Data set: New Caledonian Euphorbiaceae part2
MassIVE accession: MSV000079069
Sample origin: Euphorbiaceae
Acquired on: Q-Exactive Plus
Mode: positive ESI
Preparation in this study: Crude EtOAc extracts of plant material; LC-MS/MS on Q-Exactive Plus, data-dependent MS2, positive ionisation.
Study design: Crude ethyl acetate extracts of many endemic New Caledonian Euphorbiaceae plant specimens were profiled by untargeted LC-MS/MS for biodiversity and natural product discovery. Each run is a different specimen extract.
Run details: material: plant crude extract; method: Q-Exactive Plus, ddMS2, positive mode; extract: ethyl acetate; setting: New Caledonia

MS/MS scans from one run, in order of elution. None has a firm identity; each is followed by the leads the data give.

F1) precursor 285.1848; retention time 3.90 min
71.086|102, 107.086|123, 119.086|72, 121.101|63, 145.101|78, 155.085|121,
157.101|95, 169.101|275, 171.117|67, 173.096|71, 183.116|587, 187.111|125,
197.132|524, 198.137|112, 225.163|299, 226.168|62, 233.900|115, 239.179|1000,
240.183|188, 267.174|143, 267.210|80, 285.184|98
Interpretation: Fragments with one fitting formula: 171.117 C13H15+, 169.101 C13H13+, 157.101 C12H13+, 145.101 C11H13+, 119.086 C9H11+, 107.086 C8H11+, 71.086 C5H11+.

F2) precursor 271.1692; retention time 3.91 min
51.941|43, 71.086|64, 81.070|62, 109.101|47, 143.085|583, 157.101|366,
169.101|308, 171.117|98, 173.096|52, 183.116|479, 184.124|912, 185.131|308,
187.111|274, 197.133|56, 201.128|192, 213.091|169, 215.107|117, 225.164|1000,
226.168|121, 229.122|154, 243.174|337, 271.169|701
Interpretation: Fragments with one fitting formula: 171.117 C13H15+, 157.101 C12H13+, 143.085 C11H11+, 81.070 C6H9+, 71.086 C5H11+.

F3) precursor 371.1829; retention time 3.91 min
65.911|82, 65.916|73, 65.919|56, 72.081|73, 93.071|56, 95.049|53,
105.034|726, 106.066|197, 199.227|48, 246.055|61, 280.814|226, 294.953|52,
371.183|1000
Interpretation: Fragments with one fitting formula: 106.066 C7H8N+, 95.049 C6H7O+, 72.081 C4H10N+.
